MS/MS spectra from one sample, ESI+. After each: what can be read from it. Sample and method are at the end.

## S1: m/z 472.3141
84.0446 [20] C4H6NO+
86.0966 [100] C5H12N+
101.0711 [39] C4H9N2O+
185.1651 [44] C10H21N2O+
197.1287 [37] C10H17N2O2+
229.1551 [22] C11H21N2O3+
230.1587 [20]
242.1502 [88] C11H20N3O3+
243.1343 [48] C11H19N2O4+
260.1605 [30] C11H22N3O4+
ID: Tentative composition C22H42N5O6+. This spectrum alone may not be enough to confirm it. It comes off at 152 s.

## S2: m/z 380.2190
86.0966 [100] C5H12N+
120.0808 [17] C8H10N+
142.1228 [30] C8H16NO+
152.1074 [5] C9H14NO+
166.0863 [26] C9H12NO2+
187.1443 [60] C9H19N2O2+ (loss of C10H11NO3)
215.1394 [44] C10H19N2O3+ (loss of C9H11NO2)
221.1284 [8] C12H17N2O2+ (loss of C7H13NO3)
249.1239 [5] C13H17N2O3+ (loss of C6H13NO2)
267.1342 [33] C13H19N2O4+ (loss of C6H11NO)
ID: Tentatively Ile-Thr-Phe, CCC(C)C(N)C(=O)NC(C(=O)NC(Cc1ccccc1)C(=O)O)C(C)O or a related isomer (C19H29N3O5, [M+H]+). It comes off at 152 s.
Possible structures for C19H29N3O5 [M+H]+ (probability): Ile-Thr-Phe, CCC(C)C(N)C(=O)NC(C(=O)NC(Cc1ccccc1)C(=O)O)C(C)O 0.57; Leu-Thr-Phe, CC(C)CC(N)C(=O)NC(C(=O)NC(Cc1ccccc1)C(=O)O)C(C)O 0.08; something else 0.35

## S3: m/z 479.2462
86.0966 [28] C5H12N+
110.0715 [3]
120.0809 [100] C8H10N+
157.1340 [8] C8H17N2O+
185.1287 [5] C9H17N2O2+
187.1079 [32] C8H15N2O3+
215.1031 [16] C9H15N2O4+
265.1548 [33] C14H21N2O3+
295.1654 [5] C15H23N2O4+ (loss of C6H13N2NaO3)
479.2467 [4] precursor
ID: Likely formula C21H36N4O7 ([M+Na]+, ion C21H36N4NaO7+). This ion alone may not settle the call. It comes off at 154 s.

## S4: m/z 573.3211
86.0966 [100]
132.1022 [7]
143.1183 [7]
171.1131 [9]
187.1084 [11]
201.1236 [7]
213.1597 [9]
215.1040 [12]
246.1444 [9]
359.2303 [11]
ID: Low-mass fragments fit 143.1183 C7H15N2O+, 132.1022 C6H14NO2+, 86.0966 C5H12N+. Often a marker: 86.0966 (leucine or isoleucine immonium); isomers are possible. Formula candidates: C28H49N2O8S+, score 0.11. It comes off at 155 s.

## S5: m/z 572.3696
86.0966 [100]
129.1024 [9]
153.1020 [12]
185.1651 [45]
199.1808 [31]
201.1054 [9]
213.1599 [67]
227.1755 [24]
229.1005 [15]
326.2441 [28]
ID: Low-mass fragments fit 129.1024 C6H13N2O+, 86.0966 C5H12N+. Often a marker: 86.0966 (leucine or isoleucine immonium); isomers are possible. Formula candidates: C32H50N3O6+, score 0.21. It comes off at 157 s.

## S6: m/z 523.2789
86.0966 [40] C5H12N+
120.0808 [9] C8H10N+
136.0759 [100] C8H10NO+
201.1233 [16] C9H17N2O3+
229.1186 [13] C10H17N2O4+
249.1600 [9] C14H21N2O2+
251.1030 [11] C12H15N2O4+
279.0983 [5] C13H15N2O5+
295.1656 [25] C15H23N2O4+
392.1813 [5] C19H26N3O6+ (loss of C6H13NO2)
ID: Likely formula C25H38N4O8 ([M+H]+, ion C25H39N4O8+). Likely class: Polypeptides. It comes off at 158 s.

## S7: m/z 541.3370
84.0446 [30] C4H6NO+
86.0966 [31] C5H12N+
101.0711 [81] C4H9N2O+
116.0707 [16] C5H10NO2+
120.0808 [17] C8H10N+
157.1339 [55] C8H17N2O+
185.1287 [38] C9H17N2O2+
242.1501 [16] C11H20N3O3+
263.1391 [19] C14H19N2O3+
313.1874 [100] C14H25N4O4+
ID: Tentative composition C25H45N6O7+. A better scan would help confirm this. It comes off at 159 s.

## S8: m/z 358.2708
86.0966 [100] C5H12N+
199.1807 [51] C11H23N2O+ (loss of C7H13NO3)
227.1757 [17] C12H23N2O2+ (loss of C6H13NO2)
245.1863 [6] C12H25N2O3+ (loss of C6H11NO)
ID: Likely formula C18H35N3O4 ([M+H]+, ion C18H36N3O4+). It comes off at 160 s.
Possible structures for C18H35N3O4 [M+H]+ (probability): Leu-leu-leu, CC(C)CC(N)C(=O)NC(CC(C)C)C(=O)NC(CC(C)C)C(=O)O 0.15; Ile-Ile-Ile, CCC(C)C(N)C(=O)NC(C(=O)NC(C(=O)O)C(C)CC)C(C)CC 0.04; something else 0.81

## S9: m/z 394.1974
86.0966 [20] C5H12N+
120.0809 [100] C8H10N+
130.0653 [7] C9H8N+
132.1021 [8] C6H14NO2+
175.0866 [8] C10H11N2O+
201.1238 [10] C9H17N2O3+ (loss of C10H11NO3)
217.0976 [15] C12H13N2O2+ (loss of C7H15NO4)
235.1081 [84] C12H15N2O3+ (loss of C7H13NO3)
247.1323 [5] C15H19O3+ (loss of C4H9N3O3)
263.1029 [21] C13H15N2O4+ (loss of C6H13NO2)
ID: Likely formula C19H27N3O6 ([M+H]+, ion C19H28N3O6+). It comes off at 160 s.
Possible structures for C19H27N3O6 [M+H]+ (probability): Asp-Phe-Leu, CC(C)CC(NC(=O)C(Cc1ccccc1)NC(=O)C(N)CC(=O)O)C(=O)O 0.30; Asp-Phe-Ile, CCC(C)C(NC(=O)C(Cc1ccccc1)NC(=O)C(N)CC(=O)O)C(=O)O 0.18; something else 0.52

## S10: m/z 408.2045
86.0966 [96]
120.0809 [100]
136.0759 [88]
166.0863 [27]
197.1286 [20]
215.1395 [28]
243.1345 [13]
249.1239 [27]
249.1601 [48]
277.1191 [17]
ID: Low-mass fragments fit 136.0759 C8H10NO+, 120.0809 C8H10N+, 86.0966 C5H12N+. Often a marker: 136.0759 (tyrosine immonium), 120.0809 (phenylalanine immonium), 86.0966 (leucine or isoleucine immonium); isomers are possible. Formula candidates: C20H31N3O4P+, score 0.21. It comes off at 161 s.

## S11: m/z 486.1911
86.0966 [39] C5H12N+
121.0649 [13] C8H9O+
136.0759 [43] C8H10NO+
138.0918 [13] C8H12NO+
165.0552 [34] C9H9O3+
182.0814 [100] C9H12NO3+
240.0690 [12] C11H14NO3S+
242.1503 [11] C11H20N3O3+
253.1185 [25] C12H17N2O4+
415.1533 [23] C18H27N2O7S+ (loss of C3H5NO)
ID: Tentative composition C21H32N3O8S+. It comes off at 161 s.

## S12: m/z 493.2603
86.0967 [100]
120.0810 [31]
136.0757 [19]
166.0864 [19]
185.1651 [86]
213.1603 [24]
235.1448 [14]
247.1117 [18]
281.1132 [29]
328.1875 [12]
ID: Low-mass fragments fit 120.0810 C8H10N+, 86.0967 C5H12N+. Often a marker: 120.0810 (phenylalanine immonium), 86.0967 (leucine or isoleucine immonium); isomers are possible. It comes off at 161 s.

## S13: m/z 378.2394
86.0966 [100] C5H12N+
120.0809 [12] C8H10N+
166.0865 [9] C9H12NO2+
185.1651 [80] C10H21N2O+ (loss of C10H11NO3)
213.1600 [29] C11H21N2O2+ (loss of C9H11NO2)
265.1552 [7] C14H21N2O3+ (loss of C6H11NO)
ID: Tentatively Ile-Val-Phe, CCC(C)C(N)C(=O)NC(C(=O)NC(Cc1ccccc1)C(=O)O)C(C)C or a related isomer (C20H31N3O4, [M+H]+). It comes off at 162 s.
Possible structures for C20H31N3O4 [M+H]+ (probability): Ile-Val-Phe, CCC(C)C(N)C(=O)NC(C(=O)NC(Cc1ccccc1)C(=O)O)C(C)C 0.13; Leu-Val-Phe, CC(C)CC(N)C(=O)NC(C(=O)NC(Cc1ccccc1)C(=O)O)C(C)C 0.10; Val-Leu-Phe, CC(C)CC(NC(=O)C(N)C(C)C)C(=O)NC(Cc1ccccc1)C(=O)O 0.07; Val-Ile-Phe, CCC(C)C(NC(=O)C(N)C(C)C)C(=O)NC(Cc1ccccc1)C(=O)O 0.06; something else 0.64

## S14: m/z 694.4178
86.0966 [8] C5H12N+
127.0867 [12] C6H11N2O+
155.0816 [22] C7H11N2O2+
183.1493 [20] C10H19N2O+
211.1446 [11] C11H19N2O2+
217.1187 [100] C9H17N2O4+
250.1560 [7] C13H20N3O2+
427.2556 [25] C20H35N4O6+
450.3080 [7]
478.3030 [9]
ID: Tentative composition C33H56N7O9+. It comes off at 162 s.

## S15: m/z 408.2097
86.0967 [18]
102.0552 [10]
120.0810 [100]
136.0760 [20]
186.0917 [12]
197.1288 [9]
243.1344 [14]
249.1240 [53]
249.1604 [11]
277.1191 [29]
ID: Low-mass fragments fit 136.0760 C8H10NO+, 120.0810 C8H10N+, 102.0552 C4H8NO2+, 86.0967 C5H12N+. Often a marker: 136.0760 (tyrosine immonium), 120.0810 (phenylalanine immonium), 86.0967 (leucine or isoleucine immonium); isomers are possible. It comes off at 165 s.

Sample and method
Organism: Bacillus subtilis
Instrument: Q Exactive
Preparation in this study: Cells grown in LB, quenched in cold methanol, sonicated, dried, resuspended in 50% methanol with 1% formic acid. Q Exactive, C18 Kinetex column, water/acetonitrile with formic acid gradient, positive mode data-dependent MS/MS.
Dataset: Bacillus-Fungus interaction IV
Tags: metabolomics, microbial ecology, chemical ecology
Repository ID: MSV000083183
